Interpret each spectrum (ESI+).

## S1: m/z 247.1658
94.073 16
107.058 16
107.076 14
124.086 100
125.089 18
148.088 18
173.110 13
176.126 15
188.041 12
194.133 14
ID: Best ion formula, uncertain: C12H19N6+. A better scan would help confirm this. Some main peaks are unassigned, so the spectrum may be mixed. Observed at 7.8 min.

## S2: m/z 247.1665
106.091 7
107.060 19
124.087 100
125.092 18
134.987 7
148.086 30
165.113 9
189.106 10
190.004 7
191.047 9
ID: Best ion formula, uncertain: C12H19N6+. A better scan would help confirm this. Estimated probability 0.88. Observed at 8.4 min.
Fragment ions: 107.060 = C6H7N2+ (loss of C6H12N4); 124.087 = C6H10N3+ (loss of C6H9N3); 148.086 = C8H10N3+ (loss of C4H9N3); 165.113 = C8H13N4+ (loss of C4H6N2)

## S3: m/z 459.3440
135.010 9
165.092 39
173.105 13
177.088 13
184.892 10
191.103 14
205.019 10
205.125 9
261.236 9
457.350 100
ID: Best ion formula, uncertain: C29H47O4+. A better scan would help confirm this. Some main peaks are unassigned, so the spectrum may be mixed. Observed at 8.4 min.

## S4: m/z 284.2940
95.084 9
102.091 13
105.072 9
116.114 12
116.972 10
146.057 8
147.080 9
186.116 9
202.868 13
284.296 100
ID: Best ion formula, uncertain: C18H38NO+. Observed at 8.9 min.

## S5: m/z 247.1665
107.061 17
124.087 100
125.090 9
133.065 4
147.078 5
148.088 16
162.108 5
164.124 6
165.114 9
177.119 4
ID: The ion is C12H19N6+. A better scan would help confirm this. Estimated probability 0.95. Observed at 8.9 min.
Fragment ions: 107.061 = C6H7N2+ (loss of C6H12N4); 124.087 = C6H10N3+ (loss of C6H9N3); 165.114 = C8H13N4+ (loss of C4H6N2)

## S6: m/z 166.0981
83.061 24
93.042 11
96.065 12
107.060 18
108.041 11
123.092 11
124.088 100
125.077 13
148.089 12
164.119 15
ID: Best ion formula, uncertain: C8H12N3O+. Observed at 8.9 min.

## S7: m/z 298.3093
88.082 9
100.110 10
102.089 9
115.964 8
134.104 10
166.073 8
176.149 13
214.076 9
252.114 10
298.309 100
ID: Best ion formula, uncertain: C19H40NO+. A better scan would help confirm this. Observed at 9.1 min.

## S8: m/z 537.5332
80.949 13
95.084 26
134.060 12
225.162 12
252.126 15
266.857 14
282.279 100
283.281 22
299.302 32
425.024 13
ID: Best ion formula, uncertain: C34H69N2O2+. Some main peaks are unassigned, so the spectrum may be mixed. Observed at 9.2 min.

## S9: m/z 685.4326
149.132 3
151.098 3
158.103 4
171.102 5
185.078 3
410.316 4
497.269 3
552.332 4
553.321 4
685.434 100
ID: Best ion formula, uncertain: C42H63NaO4P+. Another ion of the same compound would help confirm this. Observed at 9.4 min.

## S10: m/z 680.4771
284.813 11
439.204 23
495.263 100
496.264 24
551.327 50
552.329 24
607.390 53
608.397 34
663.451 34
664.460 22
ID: [M+NH4]+ of C42H63O4P, probably Tris(2,4-di-tert-butylphenyl)phosphate, CC(C)(C)c1ccc(OP(=O)(Oc2ccc(C(C)(C)C)cc2C(C)(C)C)Oc2ccc(C(C)(C)C)cc2C(C)(C)C)c(C(C)(C)C)c1. Estimated probability 0.71. Observed at 9.5 min.
Fragment ions: 439.204 = C26H32O4P+; 495.263 = C30H40O4P+ (loss of C12H27N); 551.327 = C34H48O4P+ (loss of C8H19N); 607.390 = C38H56O4P+ (loss of C4H11N); 663.451 = C42H64O4P+ (loss of NH3)
Candidates for C42H63O4P [M+NH4]+, with the chance of each: Tris(2,4-di-tert-butylphenyl)phosphate, CC(C)(C)c1ccc(OP(=O)(Oc2ccc(C(C)(C)C)cc2C(C)(C)C)Oc2ccc(C(C)(C)C)cc2C(C)(C)C)c(C(C)(C)C)c1 71%; something else 29%

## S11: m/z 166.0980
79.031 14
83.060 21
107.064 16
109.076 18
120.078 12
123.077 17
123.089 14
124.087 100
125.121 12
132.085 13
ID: Best ion formula, uncertain: C8H12N3O+. Observed at 9.5 min.

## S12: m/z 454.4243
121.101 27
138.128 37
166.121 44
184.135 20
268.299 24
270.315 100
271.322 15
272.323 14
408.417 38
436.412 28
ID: Tentatively 10-(octadecylamino)-10-oxodecanoic acid, CCCCCCCCCCCCCCCCCCNC(=O)CCCCCCCCC(=O)O or a related isomer (C28H55NO3, [M+H]+). Class: Fatty Acyls. Estimated probability 0.65. Observed at 9.6 min.
Fragment ions: 121.101 = C9H13+; 138.128 = C9H16N+; 166.121 = C10H16NO+; 268.299 = C18H38N+ (loss of C10H18O3); 270.315 = C18H40N+ (loss of C10H16O3); 408.417 = C27H54NO+ (loss of CH2O2); 436.412 = C28H54NO2+ (loss of H2O)
Candidates for C28H55NO3 [M+H]+, with the chance of each: 10-(octadecylamino)-10-oxodecanoic acid, CCCCCCCCCCCCCCCCCCNC(=O)CCCCCCCCC(=O)O 65%; something else 35%

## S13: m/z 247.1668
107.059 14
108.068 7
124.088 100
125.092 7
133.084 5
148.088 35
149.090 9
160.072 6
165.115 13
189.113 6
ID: Best ion formula, uncertain: C16H23O2+. A better scan would help confirm this. Estimated probability 0.88. Observed at 9.9 min.

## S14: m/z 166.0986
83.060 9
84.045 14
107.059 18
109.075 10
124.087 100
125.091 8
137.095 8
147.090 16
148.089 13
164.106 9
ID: C8H12N3O+; most likely C8H11N3O as [M+H]+. No structure assigned. A better scan would help confirm this. Estimated probability 0.73. Observed at 10.0 min.
Fragment ions: 83.060 = C4H7N2+ (loss of C4H5NO); 84.045 = C4H6NO+ (loss of C4H6N2); 109.075 = C6H9N2+ (loss of C2H3NO); 124.087 = C6H10N3+ (loss of C2H2O)

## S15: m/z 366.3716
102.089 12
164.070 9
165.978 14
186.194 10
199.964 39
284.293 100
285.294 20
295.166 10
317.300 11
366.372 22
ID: Best ion formula, uncertain: C24H48NO+. Observed at 10.1 min.

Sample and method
The study covers: Homo sapiens, Rattus norvegicus
Acquired on: maXis
Preparation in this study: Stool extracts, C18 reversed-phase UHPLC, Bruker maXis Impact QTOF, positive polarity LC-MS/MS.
Run details: method: C18 RP-UHPLC, positive mode, Bruker maXis Impact; material: stool
Title: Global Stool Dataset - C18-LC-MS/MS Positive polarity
